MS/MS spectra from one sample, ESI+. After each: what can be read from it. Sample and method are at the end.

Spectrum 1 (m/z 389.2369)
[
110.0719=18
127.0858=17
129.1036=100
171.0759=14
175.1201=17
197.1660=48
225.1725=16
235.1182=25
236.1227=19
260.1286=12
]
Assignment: Best ion formula, uncertain: C17H33N4O6+. This scan alone may not settle the call. Retention time: 70 s.
Peak assignments: 110.0719 = C5H8N3+; 127.0858 = C6H11N2O+; 171.0759 = C7H11N2O3+; 197.1660 = C11H21N2O+; 235.1182 = C10H19O6+; 260.1286 = C15H18NO3+

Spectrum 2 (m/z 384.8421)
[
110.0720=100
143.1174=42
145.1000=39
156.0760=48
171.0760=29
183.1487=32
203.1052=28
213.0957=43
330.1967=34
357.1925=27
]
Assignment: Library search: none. No formula scored well. By mass alone: 171.0760 C7H11N2O3+, 156.0760 C6H10N3O2+. Retention time: 204 s.

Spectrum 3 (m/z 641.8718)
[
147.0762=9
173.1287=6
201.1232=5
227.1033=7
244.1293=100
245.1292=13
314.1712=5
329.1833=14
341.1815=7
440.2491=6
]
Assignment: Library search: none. No formula scored well. By mass alone: 173.1287 C8H17N2O2+, 147.0762 C5H11N2O3+. Retention time: 255 s.

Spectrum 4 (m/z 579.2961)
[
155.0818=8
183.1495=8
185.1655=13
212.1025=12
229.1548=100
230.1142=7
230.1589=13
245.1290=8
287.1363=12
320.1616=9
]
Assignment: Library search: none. No formula scored well. By mass alone: 155.0818 C7H11N2O2+. Retention time: 290 s.

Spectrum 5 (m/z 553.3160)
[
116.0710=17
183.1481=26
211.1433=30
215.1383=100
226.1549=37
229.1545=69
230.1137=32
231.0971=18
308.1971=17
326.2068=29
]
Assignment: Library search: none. No formula scored well. By mass alone: 116.0710 C5H10NO2+. Retention time: 300 s.

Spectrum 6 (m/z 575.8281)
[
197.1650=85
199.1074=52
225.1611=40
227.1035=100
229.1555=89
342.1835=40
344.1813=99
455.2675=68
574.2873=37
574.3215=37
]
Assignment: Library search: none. No formula scored well. Retention time: 354 s.

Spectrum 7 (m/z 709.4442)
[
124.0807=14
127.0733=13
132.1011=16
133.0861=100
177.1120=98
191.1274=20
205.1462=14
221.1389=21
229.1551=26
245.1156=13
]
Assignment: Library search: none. No formula scored well. By mass alone: 133.0861 C6H13O3+. Retention time: 394 s.

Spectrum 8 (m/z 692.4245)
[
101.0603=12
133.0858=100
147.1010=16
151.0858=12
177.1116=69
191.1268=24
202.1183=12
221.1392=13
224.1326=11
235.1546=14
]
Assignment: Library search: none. No formula scored well. By mass alone: 101.0603 C5H9O2+. Retention time: 404 s.

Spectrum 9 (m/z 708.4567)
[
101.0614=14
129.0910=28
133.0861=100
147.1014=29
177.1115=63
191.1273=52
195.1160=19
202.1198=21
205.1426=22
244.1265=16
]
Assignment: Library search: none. No formula scored well. By mass alone: 133.0861 C6H13O3+. Retention time: 450 s.

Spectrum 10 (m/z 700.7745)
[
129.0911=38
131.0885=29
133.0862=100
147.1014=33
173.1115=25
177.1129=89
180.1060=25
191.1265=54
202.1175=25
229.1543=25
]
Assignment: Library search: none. No formula scored well. By mass alone: 133.0862 C6H13O3+, 129.0911 C7H13O2+. Retention time: 450 s.

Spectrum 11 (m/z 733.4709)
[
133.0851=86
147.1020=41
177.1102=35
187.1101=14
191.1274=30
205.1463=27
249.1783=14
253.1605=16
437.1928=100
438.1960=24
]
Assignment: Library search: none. No formula scored well. By mass alone: 147.1020 C7H15O3+. Retention time: 458 s.

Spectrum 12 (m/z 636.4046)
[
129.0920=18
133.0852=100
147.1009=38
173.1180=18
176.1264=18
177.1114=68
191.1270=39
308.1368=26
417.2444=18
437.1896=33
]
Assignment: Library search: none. No formula scored well. By mass alone: 173.1180 C9H17O3+. Retention time: 458 s.

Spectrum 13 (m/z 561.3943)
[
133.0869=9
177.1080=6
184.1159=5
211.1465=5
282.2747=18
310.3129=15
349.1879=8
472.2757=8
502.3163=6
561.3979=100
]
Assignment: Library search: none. No formula scored well. By mass alone: 133.0869 C6H13O3+. Retention time: 527 s.

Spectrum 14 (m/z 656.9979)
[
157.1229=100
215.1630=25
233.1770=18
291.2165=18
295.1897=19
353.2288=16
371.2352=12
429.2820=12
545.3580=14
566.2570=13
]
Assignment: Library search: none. No formula scored well. By mass alone: 157.1229 C9H17O2+. Retention time: 680 s.

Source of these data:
Species: Cutibacterium acnes
Instrument: maXis
Strain: KPA171202
Extract: methanol-water (4:1)
Treatment: monoculture
Method: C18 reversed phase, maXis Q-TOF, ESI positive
Material: culture XAD16 extract
Medium: BHI with XAD16
Setting: anaerobic
Data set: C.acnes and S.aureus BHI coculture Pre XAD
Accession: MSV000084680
